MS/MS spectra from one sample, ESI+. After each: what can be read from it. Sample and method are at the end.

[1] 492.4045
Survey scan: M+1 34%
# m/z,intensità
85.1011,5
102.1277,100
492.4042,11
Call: Best ion formula, uncertain: C30H54NO4+. Retention time: 5.7 min. Collision energy 21.
Peak formulas, by exact mass: 85.1011: C6H13+; 102.1277: C6H16N+; 492.4042: precursor

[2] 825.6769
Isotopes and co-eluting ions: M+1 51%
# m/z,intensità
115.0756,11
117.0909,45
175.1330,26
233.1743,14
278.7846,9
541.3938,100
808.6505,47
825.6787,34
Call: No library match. No formula scored well. Precursor loses NH3 to 808.6505. Retention time: 5.7 min. Collision energy 21.

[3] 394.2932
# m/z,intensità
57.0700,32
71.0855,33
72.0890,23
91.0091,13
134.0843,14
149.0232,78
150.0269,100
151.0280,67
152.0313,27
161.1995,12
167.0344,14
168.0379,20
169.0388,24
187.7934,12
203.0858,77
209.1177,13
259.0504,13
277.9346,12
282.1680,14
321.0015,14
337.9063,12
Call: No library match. No formula scored well. Retention time: 5.7 min. Collision energy 21.

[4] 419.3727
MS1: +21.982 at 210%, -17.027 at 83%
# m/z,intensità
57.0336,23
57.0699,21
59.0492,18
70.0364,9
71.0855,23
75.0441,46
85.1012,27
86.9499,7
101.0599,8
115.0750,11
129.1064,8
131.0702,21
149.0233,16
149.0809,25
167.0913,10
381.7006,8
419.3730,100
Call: Tentatively 3-(2-hydroxy-3-octadecoxypropoxy)propane-1,2-diol, CCCCCCCCCCCCCCCCCCOCC(O)COCC(O)CO or a related isomer (C24H50O5, [M+H]+). Retention time: 5.8 min. Collision energy 21.
Peak formulas, by exact mass: 57.0336: C3H5O+; 57.0699: C4H9+; 59.0492: C3H7O+; 71.0855: C5H11+; 75.0441: C3H7O2+; 85.1012: C6H13+; 101.0599: C5H9O2+; 115.0750: C6H11O2+; 131.0702: C6H11O3+; 149.0809: C6H13O4+; 167.0913: C6H15O5+; 419.3730: precursor
Structure candidates for C24H50O5 [M+H]+, most likely first: 3-(2-hydroxy-3-octadecoxypropoxy)propane-1,2-diol, CCCCCCCCCCCCCCCCCCOCC(O)COCC(O)CO 0.30; CC(C)CCCCCCCCCCCCCCCOCC(O)COCC(O)CO 0.23; CCCCCCC(C)CCCCCCCCCCOCC(O)COCC(O)CO 0.05; other 0.42

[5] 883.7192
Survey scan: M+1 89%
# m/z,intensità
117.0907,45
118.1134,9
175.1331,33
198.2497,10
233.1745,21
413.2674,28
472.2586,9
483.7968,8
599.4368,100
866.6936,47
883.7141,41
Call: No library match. No formula scored well. Precursor loses NH3 to 866.6936. Retention time: 5.8 min. Collision energy 21.

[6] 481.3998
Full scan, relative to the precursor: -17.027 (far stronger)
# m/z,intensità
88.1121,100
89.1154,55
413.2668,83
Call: Best ion formula, uncertain: C28H53N2O4+. This ion alone may not settle the call. Retention time: 5.8 min. Collision energy 21.

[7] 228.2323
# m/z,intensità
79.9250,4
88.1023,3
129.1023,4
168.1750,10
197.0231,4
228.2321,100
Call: Best ion formula, uncertain: C14H30NO+. Retention time: 5.8 min. Collision energy 21.

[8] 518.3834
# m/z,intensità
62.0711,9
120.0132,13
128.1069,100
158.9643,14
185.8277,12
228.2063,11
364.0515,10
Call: Best ion formula, uncertain: C31H52NO5+. A better scan would help confirm this. Retention time: 5.8 min. Collision energy 21.
Peak formulas, by exact mass: 128.1069: C7H14NO+

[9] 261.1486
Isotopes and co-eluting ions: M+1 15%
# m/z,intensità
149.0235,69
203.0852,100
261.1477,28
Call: The ion is C16H21O3+. This ion alone may not settle the call. Retention time: 5.8 min. Collision energy 21.

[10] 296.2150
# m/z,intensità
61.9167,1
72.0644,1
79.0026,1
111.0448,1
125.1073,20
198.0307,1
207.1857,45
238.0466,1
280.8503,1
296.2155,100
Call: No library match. Ranked ion formulas (unconfirmed): C16H30N3S+ (62% of fragment height). Retention time: 5.8 min. Collision energy 21.

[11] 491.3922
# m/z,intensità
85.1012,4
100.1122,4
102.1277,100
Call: Best ion formula, uncertain: C30H52NO4+. What was isolated is the M+1 isotope of that ion. Retention time: 5.8 min. Collision energy 21.

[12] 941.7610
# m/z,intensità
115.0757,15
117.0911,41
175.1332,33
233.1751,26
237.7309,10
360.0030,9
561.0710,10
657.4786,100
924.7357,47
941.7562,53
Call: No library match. No formula scored well. Precursor loses NH3 to 924.7357. Retention time: 5.8 min. Collision energy 21.

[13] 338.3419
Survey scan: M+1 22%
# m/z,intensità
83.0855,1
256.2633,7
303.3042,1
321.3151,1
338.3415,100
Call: Ion C22H44NO+, likely [M+H]+ of C22H43NO; structure open. Retention time: 5.9 min. Collision energy 21.
Peak formulas, by exact mass: 83.0855: C6H11+; 256.2633: C16H34NO+ (loss of C6H10); 303.3042: C22H39+ (loss of H2O + NH3); 321.3151: C22H41O+ (loss of NH3); 338.3415: precursor
Structure candidates for C22H43NO [M+H]+, most likely first: N-cyclohexylhexadecanamide, CCCCCCCCCCCCCCCC(=O)NC1CCCCC1 0.11; other 0.89

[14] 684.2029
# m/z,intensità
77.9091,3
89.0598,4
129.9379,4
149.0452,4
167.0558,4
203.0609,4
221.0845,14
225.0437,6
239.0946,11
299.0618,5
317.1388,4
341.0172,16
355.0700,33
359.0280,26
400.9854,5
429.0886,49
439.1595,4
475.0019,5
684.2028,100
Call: Likely siloxane background ion. Retention time: 5.9 min. Collision energy 21.

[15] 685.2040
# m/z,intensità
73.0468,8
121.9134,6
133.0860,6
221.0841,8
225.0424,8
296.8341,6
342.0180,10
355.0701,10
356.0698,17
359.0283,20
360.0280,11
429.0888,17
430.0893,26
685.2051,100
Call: Likely siloxane background ion. Retention time: 5.9 min. Collision energy 21.

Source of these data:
Sample origin: Homo sapiens; human cytomegalovirus
Instrument: Thermo Orbitrap Exploris 240
Study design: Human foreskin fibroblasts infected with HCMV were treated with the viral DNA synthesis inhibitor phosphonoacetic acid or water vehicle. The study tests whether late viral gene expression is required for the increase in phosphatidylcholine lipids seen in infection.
Sample: dose: 100 ug/mL; method: positive mode, reversed phase C18; time: 72 hours post infection; strain: primary human foreskin fibroblasts (HFF); material: cultured primary fibroblast cells; treatment: HCMV infection with phosphonoacetic acid
Study: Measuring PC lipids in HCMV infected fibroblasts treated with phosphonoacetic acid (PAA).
